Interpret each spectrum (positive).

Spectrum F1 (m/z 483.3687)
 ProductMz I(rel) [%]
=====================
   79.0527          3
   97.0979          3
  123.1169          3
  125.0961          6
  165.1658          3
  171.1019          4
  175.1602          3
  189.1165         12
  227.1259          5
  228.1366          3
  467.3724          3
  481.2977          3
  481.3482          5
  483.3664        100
Ion formula C28H51O6+; adduct and structure open. May be an in-source fragment. Elutes at 462 s.

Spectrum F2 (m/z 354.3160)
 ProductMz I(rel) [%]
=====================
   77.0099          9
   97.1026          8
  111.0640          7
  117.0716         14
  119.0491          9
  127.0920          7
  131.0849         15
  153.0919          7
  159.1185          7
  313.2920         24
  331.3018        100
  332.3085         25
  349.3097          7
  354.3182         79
Low-mass fragments fit 153.0919 C9H13O2+, 131.0849 C10H11+. Elutes at 467 s.

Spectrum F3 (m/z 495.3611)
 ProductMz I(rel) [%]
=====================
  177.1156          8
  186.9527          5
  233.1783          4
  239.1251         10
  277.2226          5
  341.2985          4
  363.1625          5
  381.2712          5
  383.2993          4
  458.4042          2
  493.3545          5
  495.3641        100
Best ion formula, uncertain: C27H52NaO6+. This ion alone may not settle the call. Elutes at 464 s.

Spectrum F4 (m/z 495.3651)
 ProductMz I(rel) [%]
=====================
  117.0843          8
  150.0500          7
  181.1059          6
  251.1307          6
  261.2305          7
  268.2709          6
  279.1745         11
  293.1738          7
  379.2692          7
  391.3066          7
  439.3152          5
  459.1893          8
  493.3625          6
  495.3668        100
Ion formula C27H52NaO6+; adduct and structure open. This ion alone may not settle the call. Elutes at 466 s.

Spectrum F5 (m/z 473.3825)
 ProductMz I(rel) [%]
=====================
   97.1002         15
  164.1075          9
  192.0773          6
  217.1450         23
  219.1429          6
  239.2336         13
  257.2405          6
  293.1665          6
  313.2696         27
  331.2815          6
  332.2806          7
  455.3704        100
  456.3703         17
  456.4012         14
Best ion formula, uncertain: C27H53O6+. Elutes at 465 s.
Fragment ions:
455.3704 = C27H51O5+
331.2815 = C19H39O4+
97.1002 = C7H13+

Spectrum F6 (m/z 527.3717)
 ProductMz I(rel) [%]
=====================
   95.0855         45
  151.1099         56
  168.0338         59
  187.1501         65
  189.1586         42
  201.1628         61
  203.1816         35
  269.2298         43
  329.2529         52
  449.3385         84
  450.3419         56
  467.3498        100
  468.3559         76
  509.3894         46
Ion formula C33H51O5+; adduct and structure open. This scan alone may not settle the call. Much of the strong signal is not assigned to this ion. Elutes at 467 s.

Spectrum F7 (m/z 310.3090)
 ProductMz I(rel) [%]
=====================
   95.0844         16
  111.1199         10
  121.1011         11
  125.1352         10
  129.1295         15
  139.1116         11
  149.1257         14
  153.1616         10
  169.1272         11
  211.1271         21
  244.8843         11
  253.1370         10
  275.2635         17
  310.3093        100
Best ion formula, uncertain: C20H40NO+. This scan alone may not settle the call. Elutes at 467 s.

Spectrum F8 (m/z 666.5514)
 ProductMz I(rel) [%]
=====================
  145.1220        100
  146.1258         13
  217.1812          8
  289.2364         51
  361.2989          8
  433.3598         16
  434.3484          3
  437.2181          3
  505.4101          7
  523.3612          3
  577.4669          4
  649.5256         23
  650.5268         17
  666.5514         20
Likely formula C36H72O9 ([M+NH4]+, ion C36H76NO9+). Estimated probability 0.75. Elutes at 462 s.
Fragment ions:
666.5514 = C36H76NO9+ precursor
649.5256 = C36H73O9+
505.4101 = C28H57O7+
289.2364 = C16H33O4+
217.1812 = C12H25O3+
145.1220 = C8H17O2+
Possible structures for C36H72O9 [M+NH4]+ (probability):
1,6,11,16,21,26,31,36,41-nonaoxacyclopentatetracontane, C1CCOCCCCOCCCCOCCCCOCCCCOCCCCOCCCCOCCCCOCCCCOC1, p=0.17
not listed, p=0.83

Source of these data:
Organism or sample type: Homo sapiens
MS platform: maXis
Preparation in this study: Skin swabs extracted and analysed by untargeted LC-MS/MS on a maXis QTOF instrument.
Sample: material: skin swab; clinical group: psoriasis
Project: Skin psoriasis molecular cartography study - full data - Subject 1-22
Tags: Skin, Psoriasis
